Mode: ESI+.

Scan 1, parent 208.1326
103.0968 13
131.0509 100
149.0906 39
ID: Tentative composition C12H18NO2+. This scan alone may not settle the call. Much of the strong signal is not assigned to this ion. RT 8.5 min.

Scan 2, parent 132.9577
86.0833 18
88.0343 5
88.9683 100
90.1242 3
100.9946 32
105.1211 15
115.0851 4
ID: Likely inorganic or metal-containing ion. This scan alone may not settle the call. Confidence 0.68. RT 8.5 min.

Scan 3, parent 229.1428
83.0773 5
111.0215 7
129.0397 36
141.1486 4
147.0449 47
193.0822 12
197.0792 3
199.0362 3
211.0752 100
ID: Tentative composition C12H21O4+. This scan alone may not settle the call. Much of the strong signal is not assigned to this ion. RT 8.5 min.

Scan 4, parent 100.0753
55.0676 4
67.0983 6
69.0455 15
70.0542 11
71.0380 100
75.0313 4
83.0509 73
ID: Tentative composition C5H10NO+. Confidence 0.66. RT 8.5 min.

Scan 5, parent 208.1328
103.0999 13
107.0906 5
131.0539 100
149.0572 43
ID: Tentative composition C12H18NO2+. This scan alone may not settle the call. Much of the strong signal is not assigned to this ion. RT 8.5 min.

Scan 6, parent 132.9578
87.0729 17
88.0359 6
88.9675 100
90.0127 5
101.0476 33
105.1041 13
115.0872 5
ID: Likely inorganic or metal-containing ion. This scan alone may not settle the call. Confidence 0.70. RT 8.5 min.

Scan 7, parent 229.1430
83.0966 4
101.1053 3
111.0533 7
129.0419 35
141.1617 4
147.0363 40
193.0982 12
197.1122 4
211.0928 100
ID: Tentative composition C12H21O4+. This scan alone may not settle the call. Much of the strong signal is not assigned to this ion. RT 8.5 min.

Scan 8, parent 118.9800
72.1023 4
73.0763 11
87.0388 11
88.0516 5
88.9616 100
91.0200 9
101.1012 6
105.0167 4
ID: Likely inorganic or metal-containing ion. This scan alone may not settle the call. Confidence 0.78. RT 8.6 min.

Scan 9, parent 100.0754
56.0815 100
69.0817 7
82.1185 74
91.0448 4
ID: Tentative composition C5H10NO+. This scan alone may not settle the call. Much of the strong signal is not assigned to this ion. RT 8.6 min.

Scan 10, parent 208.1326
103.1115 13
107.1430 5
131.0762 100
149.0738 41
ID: Tentative composition C12H18NO2+. Much of the strong signal is not assigned to this ion. RT 8.6 min.

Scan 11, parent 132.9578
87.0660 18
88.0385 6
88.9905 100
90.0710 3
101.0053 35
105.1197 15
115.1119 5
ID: Likely inorganic or metal-containing ion. This scan alone may not settle the call. Confidence 0.67. RT 8.6 min.

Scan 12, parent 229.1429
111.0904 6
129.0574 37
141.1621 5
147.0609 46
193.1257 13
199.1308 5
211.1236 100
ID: The ion is C12H21O4+. This scan alone may not settle the call. Much of the strong signal is not assigned to this ion. RT 8.6 min.

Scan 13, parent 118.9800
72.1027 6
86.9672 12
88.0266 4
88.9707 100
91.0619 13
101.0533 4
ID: Likely inorganic or metal-containing ion. This scan alone may not settle the call. Confidence 0.78. RT 8.6 min.

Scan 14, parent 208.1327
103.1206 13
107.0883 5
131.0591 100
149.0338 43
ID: Tentative composition C12H18NO2+. This scan alone may not settle the call. Much of the strong signal is not assigned to this ion. RT 8.6 min.

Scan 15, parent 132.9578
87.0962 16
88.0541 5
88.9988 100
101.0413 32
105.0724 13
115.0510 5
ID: Likely inorganic or metal-containing ion. This scan alone may not settle the call. Confidence 0.68. RT 8.6 min.

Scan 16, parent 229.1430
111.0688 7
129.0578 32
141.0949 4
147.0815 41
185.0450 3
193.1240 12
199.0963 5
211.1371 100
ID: C12H21O4+; most likely C12H20O4 as [M+H]+. No structure assigned. Much of the strong signal is not assigned to this ion. RT 8.6 min.

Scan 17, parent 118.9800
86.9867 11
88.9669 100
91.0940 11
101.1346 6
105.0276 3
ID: Likely inorganic or metal-containing ion. This scan alone may not settle the call. Confidence 0.78. RT 8.6 min.

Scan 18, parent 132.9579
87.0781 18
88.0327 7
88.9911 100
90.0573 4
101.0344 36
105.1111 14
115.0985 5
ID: Likely inorganic or metal-containing ion. This scan alone may not settle the call. Confidence 0.67. RT 8.6 min.

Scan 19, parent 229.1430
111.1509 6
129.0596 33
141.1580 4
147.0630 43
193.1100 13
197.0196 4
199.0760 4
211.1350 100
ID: Tentative composition C12H21O4+. This scan alone may not settle the call. RT 8.6 min.

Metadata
Source: Homo sapiens
Acquired on: LTQ Orbitrap Velos (Thermo Scientific)
Material: maternal plasma
Data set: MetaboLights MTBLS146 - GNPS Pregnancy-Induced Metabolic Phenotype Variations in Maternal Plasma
